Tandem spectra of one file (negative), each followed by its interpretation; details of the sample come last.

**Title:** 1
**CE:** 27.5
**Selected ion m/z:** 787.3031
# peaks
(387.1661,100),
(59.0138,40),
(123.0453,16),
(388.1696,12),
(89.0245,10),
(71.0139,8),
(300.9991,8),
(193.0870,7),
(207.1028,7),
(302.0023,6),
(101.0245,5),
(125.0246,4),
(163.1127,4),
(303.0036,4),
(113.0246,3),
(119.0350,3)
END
Tentative composition C36H51O19-.
Assigned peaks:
- m/z 387.1661 C18H27O9-
- m/z 207.1028 C12H15O3-
- m/z 193.0870 C11H13O3-
- m/z 123.0453 C7H7O2-
- m/z 101.0245 C4H5O3-
- m/z 89.0245 C3H5O3-
- m/z 71.0139 C3H3O2-
- m/z 59.0138 C2H3O2-

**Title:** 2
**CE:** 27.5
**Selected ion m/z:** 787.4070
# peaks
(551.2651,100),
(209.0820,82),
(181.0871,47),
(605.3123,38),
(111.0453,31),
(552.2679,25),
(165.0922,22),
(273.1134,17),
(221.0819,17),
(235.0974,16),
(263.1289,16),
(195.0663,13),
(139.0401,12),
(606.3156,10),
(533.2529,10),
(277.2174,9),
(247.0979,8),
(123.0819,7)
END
Small ions: 139.0401 C7H7O3-, 123.0819 C8H11O-, 111.0453 C6H7O2-. No formula scored well. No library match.

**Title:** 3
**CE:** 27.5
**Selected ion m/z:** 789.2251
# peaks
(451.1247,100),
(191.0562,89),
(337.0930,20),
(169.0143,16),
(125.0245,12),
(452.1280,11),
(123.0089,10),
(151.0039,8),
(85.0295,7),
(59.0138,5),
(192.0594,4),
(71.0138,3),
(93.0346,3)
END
Small ions: 125.0245 C6H5O3-, 85.0295 C4H5O2-. No formula scored well. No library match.

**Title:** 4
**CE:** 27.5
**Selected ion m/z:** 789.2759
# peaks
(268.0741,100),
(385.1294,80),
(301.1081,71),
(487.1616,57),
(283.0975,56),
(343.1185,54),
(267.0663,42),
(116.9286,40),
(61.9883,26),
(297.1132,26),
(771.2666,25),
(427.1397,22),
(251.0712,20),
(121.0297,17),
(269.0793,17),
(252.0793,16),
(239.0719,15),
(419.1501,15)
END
Tentative composition C42H45O15-.
Assigned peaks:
- m/z 771.2666 C42H43O14- (H2O lost)
- m/z 487.1616 C25H27O10-
- m/z 427.1397 C23H23O8-
- m/z 419.1501 C25H23O6-
- m/z 385.1294 C21H21O7-
- m/z 343.1185 C19H19O6-
- m/z 301.1081 C17H17O5-
- m/z 297.1132 C18H17O4-
- m/z 283.0975 C17H15O4-
- m/z 268.0741 C16H12O4-•
- m/z 267.0663 C16H11O4-
- m/z 252.0793 C16H12O3-•
- m/z 251.0712 C16H11O3-
- m/z 239.0719 C15H11O3-
- m/z 121.0297 C7H5O2-

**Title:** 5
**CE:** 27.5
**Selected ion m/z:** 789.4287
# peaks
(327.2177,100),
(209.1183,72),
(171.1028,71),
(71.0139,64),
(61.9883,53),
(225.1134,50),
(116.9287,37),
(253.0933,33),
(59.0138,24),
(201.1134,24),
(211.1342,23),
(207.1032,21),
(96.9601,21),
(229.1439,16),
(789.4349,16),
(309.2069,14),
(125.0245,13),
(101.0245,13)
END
Tentative composition C39H65O16-.
Assigned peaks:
- m/z 789.4349 precursor
- m/z 327.2177 C18H31O5-
- m/z 309.2069 C18H29O4-
- m/z 253.0933 C9H17O8-
- m/z 229.1439 C12H21O4-
- m/z 225.1134 C12H17O4-
- m/z 211.1342 C12H19O3-
- m/z 209.1183 C12H17O3-
- m/z 207.1032 C12H15O3-
- m/z 201.1134 C10H17O4-
- m/z 171.1028 C9H15O3-
- m/z 125.0245 C6H5O3-
- m/z 101.0245 C4H5O3-
- m/z 71.0139 C3H3O2-
- m/z 59.0138 C2H3O2-

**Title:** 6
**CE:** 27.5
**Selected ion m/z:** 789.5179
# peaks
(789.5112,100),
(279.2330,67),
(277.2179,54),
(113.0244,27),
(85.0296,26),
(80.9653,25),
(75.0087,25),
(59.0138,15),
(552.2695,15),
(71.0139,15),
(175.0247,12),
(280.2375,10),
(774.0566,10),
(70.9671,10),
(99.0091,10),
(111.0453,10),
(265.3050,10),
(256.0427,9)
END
Small ions: 113.0244 C5H5O3-, 111.0453 C6H7O2-, 99.0091 C4H3O3-, 85.0296 C4H5O2-, 75.0087 C2H3O3-, 71.0139 C3H3O2-, 59.0138 C2H3O2-. Commonly read as 113.0244 (hexuronic acid or hexose fragment), though other structures fit. No formula scored well. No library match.

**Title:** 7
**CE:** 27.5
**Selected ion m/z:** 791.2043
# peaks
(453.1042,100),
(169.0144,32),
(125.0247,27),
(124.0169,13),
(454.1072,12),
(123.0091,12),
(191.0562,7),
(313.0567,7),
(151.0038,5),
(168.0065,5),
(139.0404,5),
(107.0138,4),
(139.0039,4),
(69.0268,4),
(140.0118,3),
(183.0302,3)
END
Tentative composition C36H39O20-.
Assigned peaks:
- m/z 453.1042 C20H21O12-
- m/z 313.0567 C13H13O9-
- m/z 191.0562 C7H11O6-
- m/z 169.0144 C7H5O5-
- m/z 139.0404 C7H7O3-
- m/z 125.0247 C6H5O3-
- m/z 124.0169 C6H4O3-•

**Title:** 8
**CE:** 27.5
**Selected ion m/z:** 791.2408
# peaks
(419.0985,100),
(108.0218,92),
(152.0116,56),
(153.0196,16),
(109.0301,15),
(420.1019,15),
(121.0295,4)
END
Tentative composition C37H43O19-.
Assigned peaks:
- m/z 419.0985 C20H19O10-
- m/z 153.0196 C7H5O4-
- m/z 152.0116 C7H4O4-•
- m/z 109.0301 C6H5O2-
- m/z 108.0218 C6H4O2-•

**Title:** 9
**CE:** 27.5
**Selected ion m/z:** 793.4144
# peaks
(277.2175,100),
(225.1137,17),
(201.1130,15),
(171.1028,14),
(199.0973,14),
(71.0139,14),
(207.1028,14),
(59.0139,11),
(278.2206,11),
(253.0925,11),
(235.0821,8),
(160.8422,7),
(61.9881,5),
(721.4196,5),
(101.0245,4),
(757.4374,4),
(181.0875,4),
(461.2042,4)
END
Small ions: 171.1028 C9H15O3-, 71.0139 C3H3O2-, 59.0139 C2H3O2-. No formula scored well. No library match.

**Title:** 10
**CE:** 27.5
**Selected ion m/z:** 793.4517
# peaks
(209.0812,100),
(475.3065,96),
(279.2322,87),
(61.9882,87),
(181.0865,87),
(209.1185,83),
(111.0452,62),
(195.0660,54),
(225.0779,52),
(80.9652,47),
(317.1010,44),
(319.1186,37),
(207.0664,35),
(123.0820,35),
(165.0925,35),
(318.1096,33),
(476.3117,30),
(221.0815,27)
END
Small ions: 165.0925 C10H13O2-, 123.0820 C8H11O-, 111.0452 C6H7O2-. No formula scored well. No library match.

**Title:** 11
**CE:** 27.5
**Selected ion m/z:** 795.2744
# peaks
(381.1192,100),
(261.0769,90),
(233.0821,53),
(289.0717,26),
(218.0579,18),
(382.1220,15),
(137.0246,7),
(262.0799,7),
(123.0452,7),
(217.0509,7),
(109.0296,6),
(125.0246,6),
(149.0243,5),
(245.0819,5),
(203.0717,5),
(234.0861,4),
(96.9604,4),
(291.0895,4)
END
Small ions: 125.0246 C6H5O3-, 123.0452 C7H7O2-, 109.0296 C6H5O2-. No formula scored well. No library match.

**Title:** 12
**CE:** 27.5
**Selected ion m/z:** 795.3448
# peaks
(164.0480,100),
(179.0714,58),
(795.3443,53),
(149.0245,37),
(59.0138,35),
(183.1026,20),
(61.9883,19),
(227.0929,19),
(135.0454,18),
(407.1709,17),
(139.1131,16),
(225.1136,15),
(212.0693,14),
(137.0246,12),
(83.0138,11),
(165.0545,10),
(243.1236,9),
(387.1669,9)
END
Small ions: 139.1131 C9H15O-, 83.0138 C4H3O2-, 59.0138 C2H3O2-. No formula scored well. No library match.

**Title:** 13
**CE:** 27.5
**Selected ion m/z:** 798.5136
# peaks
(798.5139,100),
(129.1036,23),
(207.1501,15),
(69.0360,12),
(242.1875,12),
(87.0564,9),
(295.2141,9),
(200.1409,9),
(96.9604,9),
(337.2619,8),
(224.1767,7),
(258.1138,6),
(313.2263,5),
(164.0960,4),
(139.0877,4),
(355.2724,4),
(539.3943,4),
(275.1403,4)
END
Small ions: 139.0877 C7H11N2O-, 129.1036 C6H13N2O-, 87.0564 C3H7N2O-. No formula scored well. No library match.

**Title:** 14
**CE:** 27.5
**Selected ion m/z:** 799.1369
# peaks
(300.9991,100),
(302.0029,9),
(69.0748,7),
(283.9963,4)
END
Tentative composition C36H31O21-.

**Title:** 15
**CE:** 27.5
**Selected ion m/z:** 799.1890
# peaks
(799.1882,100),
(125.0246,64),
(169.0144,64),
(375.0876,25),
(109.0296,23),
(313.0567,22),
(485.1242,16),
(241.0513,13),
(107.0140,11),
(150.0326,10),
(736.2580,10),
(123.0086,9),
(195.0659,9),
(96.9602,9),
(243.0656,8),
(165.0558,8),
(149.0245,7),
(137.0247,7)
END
Tentative composition C41H35O17-.
Assigned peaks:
- m/z 799.1882 precursor
- m/z 485.1242 C28H21O8-
- m/z 375.0876 C22H15O6-
- m/z 313.0567 C13H13O9-
- m/z 243.0656 C14H11O4-
- m/z 241.0513 C14H9O4-
- m/z 195.0659 C10H11O4-
- m/z 169.0144 C7H5O5-
- m/z 165.0558 C9H9O3-
- m/z 150.0326 C8H6O3-•
- m/z 149.0245 C8H5O3-
- m/z 137.0247 C7H5O3-
- m/z 125.0246 C6H5O3-
- m/z 109.0296 C6H5O2-

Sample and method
Source given for the study: Callistemon rigidus
Instrument: Q Exactive
Title: Reference metabolome of Callistemon rigidus, several tissues, redundant spectra removed
